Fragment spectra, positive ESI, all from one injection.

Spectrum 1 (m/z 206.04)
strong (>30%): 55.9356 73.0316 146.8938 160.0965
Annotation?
Likely inorganic or metal-containing ion. A better scan would help confirm this. Observed at 0.1 min.

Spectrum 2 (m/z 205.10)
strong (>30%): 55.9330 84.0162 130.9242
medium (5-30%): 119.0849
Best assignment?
Likely inorganic or metal-containing ion. A better scan would help confirm this. Observed at 0.1 min.

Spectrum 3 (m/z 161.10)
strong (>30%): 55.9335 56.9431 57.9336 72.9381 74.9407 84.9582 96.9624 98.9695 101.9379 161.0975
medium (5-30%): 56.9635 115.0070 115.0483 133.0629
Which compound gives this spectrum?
Likely inorganic or metal-containing ion. A better scan would help confirm this. Observed at 0.1 min.

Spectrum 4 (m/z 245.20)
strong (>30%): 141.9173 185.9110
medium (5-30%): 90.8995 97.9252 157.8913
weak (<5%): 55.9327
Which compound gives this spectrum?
Likely inorganic or metal-containing ion. Observed at 0.1 min.

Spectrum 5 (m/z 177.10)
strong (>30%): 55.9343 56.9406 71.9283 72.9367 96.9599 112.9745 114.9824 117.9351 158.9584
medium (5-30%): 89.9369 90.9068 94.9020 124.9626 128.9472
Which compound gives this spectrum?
Likely inorganic or metal-containing ion. Observed at 0.1 min.

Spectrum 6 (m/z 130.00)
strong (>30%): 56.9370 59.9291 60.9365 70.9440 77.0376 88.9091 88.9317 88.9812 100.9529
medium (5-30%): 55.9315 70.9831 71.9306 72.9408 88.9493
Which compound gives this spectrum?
Likely inorganic or metal-containing ion. A better scan would help confirm this. Observed at 0.1 min.

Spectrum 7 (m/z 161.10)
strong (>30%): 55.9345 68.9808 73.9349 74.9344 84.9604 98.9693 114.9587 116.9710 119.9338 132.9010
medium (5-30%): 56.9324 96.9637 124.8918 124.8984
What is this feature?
Likely inorganic or metal-containing ion. A better scan would help confirm this. Observed at 0.1 min.

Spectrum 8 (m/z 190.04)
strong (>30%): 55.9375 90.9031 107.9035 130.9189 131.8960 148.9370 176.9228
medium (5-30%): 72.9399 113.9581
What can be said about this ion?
Likely inorganic or metal-containing ion. A better scan would help confirm this. Observed at 0.1 min.

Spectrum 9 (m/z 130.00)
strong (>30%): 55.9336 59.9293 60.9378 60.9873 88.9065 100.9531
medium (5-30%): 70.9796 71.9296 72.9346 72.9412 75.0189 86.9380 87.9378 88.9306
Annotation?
Likely inorganic or metal-containing ion. Observed at 0.1 min.

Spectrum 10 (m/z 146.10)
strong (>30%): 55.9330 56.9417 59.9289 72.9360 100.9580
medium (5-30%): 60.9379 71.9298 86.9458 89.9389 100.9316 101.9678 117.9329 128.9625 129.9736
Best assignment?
Likely inorganic or metal-containing ion. Observed at 0.1 min.

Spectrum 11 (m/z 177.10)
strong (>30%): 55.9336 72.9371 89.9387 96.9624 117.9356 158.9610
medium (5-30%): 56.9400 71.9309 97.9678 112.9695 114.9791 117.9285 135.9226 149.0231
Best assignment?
Likely inorganic or metal-containing ion. Observed at 0.1 min.

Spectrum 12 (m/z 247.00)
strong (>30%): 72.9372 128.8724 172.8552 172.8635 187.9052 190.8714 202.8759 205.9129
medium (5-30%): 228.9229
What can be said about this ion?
Likely inorganic or metal-containing ion. A better scan would help confirm this. Observed at 0.1 min.

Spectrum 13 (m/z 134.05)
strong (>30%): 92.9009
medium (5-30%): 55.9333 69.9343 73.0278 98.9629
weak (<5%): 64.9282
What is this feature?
Likely inorganic or metal-containing ion. Observed at 0.1 min.

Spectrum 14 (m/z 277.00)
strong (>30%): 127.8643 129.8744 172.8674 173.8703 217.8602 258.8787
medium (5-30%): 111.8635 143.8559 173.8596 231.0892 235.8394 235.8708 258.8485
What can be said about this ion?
Likely inorganic or metal-containing ion. Observed at 0.1 min.

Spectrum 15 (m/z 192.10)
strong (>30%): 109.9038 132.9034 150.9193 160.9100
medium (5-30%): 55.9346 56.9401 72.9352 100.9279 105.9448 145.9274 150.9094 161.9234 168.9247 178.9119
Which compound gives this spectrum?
Likely inorganic or metal-containing ion. A better scan would help confirm this. Observed at 0.1 min.

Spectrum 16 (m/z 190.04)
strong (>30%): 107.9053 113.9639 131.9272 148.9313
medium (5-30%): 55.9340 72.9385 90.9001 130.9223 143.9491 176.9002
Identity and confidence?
Likely inorganic or metal-containing ion. Observed at 0.1 min.

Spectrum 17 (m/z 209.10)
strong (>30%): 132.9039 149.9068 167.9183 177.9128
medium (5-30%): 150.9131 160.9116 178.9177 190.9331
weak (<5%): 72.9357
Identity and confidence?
Likely inorganic or metal-containing ion. Observed at 0.1 min.

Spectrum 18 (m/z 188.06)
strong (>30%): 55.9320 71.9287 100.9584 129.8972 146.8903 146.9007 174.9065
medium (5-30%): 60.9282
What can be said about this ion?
Likely inorganic or metal-containing ion. Observed at 0.1 min.

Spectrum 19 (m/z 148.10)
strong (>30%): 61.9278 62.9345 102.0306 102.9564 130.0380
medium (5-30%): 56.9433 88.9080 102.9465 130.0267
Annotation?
Likely inorganic or metal-containing ion. A better scan would help confirm this. Observed at 0.1 min.

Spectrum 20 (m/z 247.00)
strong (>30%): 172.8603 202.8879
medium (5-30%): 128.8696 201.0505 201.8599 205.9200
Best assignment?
Likely inorganic or metal-containing ion. Observed at 0.1 min.

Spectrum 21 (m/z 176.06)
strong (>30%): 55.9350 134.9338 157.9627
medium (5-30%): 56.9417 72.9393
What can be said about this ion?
Likely inorganic or metal-containing ion. A better scan would help confirm this. Observed at 0.1 min.

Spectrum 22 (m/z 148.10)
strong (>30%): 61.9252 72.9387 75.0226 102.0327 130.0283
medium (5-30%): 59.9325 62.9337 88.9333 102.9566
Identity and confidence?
Likely inorganic or metal-containing ion. A better scan would help confirm this. Observed at 0.1 min.

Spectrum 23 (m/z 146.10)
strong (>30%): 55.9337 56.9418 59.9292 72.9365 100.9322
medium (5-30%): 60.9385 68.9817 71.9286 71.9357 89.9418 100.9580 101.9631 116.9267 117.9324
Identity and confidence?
Likely inorganic or metal-containing ion. Observed at 0.1 min.

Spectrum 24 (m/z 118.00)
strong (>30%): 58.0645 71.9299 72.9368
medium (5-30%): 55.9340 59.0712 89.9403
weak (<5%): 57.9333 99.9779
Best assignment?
Likely inorganic or metal-containing ion. Observed at 0.1 min.

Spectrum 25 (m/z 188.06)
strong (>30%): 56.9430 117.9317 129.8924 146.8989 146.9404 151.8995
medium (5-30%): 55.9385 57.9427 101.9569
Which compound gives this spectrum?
Likely inorganic or metal-containing ion. A better scan would help confirm this. Observed at 0.1 min.

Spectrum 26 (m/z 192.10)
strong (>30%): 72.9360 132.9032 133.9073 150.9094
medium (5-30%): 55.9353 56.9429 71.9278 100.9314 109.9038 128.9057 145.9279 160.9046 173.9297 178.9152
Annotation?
Likely inorganic or metal-containing ion. Observed at 0.1 min.

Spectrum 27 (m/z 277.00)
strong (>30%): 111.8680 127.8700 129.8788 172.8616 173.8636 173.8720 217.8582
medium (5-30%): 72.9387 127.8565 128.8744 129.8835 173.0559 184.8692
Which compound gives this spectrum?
Likely inorganic or metal-containing ion. Observed at 0.1 min.

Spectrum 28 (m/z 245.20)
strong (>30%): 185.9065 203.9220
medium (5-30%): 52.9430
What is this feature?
Likely inorganic or metal-containing ion. A better scan would help confirm this. Observed at 0.1 min.

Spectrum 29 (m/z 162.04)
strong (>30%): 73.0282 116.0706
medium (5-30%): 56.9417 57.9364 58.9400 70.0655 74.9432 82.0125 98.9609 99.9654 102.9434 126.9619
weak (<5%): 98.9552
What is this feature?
Unassigned. Observed at 0.1 min.

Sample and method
Acquired on: ABI Sciex 5600 TripleTOF
Preparation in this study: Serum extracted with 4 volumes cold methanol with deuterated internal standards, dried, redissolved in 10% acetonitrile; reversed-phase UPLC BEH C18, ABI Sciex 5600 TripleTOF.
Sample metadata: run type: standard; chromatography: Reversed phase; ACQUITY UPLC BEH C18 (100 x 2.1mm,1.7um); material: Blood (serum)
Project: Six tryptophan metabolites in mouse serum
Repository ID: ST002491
